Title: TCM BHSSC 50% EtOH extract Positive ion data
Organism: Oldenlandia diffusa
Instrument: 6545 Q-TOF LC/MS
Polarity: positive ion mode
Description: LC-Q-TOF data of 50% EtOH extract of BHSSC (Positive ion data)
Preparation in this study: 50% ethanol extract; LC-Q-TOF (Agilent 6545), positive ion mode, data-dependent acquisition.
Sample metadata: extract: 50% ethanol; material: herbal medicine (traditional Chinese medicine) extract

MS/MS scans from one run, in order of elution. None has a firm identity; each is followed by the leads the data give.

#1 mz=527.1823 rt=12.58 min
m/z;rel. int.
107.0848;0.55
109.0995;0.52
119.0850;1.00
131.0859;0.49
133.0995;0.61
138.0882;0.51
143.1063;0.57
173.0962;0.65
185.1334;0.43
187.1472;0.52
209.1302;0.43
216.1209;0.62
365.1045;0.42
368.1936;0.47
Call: Low-mass fragments fit 131.0859 C10H11+, 119.0850 C9H11+. No formula scored well. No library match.

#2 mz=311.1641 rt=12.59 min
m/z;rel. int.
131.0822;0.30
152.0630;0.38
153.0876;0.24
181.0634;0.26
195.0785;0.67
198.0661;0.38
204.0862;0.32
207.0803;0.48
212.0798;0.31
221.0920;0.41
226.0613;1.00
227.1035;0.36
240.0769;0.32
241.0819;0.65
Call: Ion C20H23O3+, likely [M+H]+ of C20H22O3; structure open.

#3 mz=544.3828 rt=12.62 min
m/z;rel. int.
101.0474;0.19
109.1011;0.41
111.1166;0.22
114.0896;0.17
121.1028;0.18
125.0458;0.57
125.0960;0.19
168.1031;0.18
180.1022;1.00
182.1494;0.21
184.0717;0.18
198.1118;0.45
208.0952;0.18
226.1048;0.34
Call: Low-mass fragments fit 111.1166 C8H15+, 109.1011 C8H13+. No formula scored well. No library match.

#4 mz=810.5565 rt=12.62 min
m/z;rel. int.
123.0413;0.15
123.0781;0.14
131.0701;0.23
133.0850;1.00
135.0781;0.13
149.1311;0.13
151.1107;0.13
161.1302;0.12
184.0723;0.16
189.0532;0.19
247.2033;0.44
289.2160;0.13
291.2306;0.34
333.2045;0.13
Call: No formula scored well. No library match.

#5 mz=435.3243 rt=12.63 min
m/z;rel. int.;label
105.0696;0.46;C8H9+
107.0853;0.58;C8H11+
109.0651;0.38;C7H9O+
109.1012;0.80;C8H13+
119.0839;0.32;C9H11+
121.1002;1.00;C9H13+
123.0781;0.29;
129.0717;0.39;
131.0842;0.62;C10H11+
133.1005;0.46;C10H13+
135.0821;0.31;
143.0855;0.28;C11H11+
151.0750;0.32;C9H11O2+
223.1457;0.34;C17H19+
Call: Tentative composition C30H43O2+. This ion alone may not settle the call. (p = 0.78)

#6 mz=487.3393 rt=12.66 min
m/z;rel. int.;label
105.0691;0.46;C8H9+
107.0866;0.40;
109.1012;0.46;C8H13+
119.0840;1.00;C9H11+
121.0653;0.63;C8H9O+
121.1026;0.44;
125.0938;0.34;
128.0603;0.49;
131.0849;0.31;C10H11+
133.1005;0.63;C10H13+
145.1004;0.47;C11H13+
159.1128;0.33;
170.1071;0.48;
239.1746;0.41;
Call: Tentative composition C30H47O5+. (p = 0.59)

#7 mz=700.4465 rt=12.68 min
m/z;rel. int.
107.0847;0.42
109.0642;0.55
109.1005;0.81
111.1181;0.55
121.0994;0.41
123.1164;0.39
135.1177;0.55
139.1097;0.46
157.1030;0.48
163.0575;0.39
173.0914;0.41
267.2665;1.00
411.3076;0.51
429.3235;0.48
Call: Low-mass fragments fit 135.1177 C10H15+, 123.1164 C9H15+. No formula scored well. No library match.

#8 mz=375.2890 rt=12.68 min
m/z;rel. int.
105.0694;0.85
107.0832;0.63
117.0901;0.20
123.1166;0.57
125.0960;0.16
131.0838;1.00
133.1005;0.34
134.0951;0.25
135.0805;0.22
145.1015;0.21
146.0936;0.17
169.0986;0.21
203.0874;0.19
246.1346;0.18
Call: Low-mass fragments fit 145.1015 C11H13+, 133.1005 C10H13+, 123.1166 C9H15+, 105.0694 C8H9+. No formula scored well. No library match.
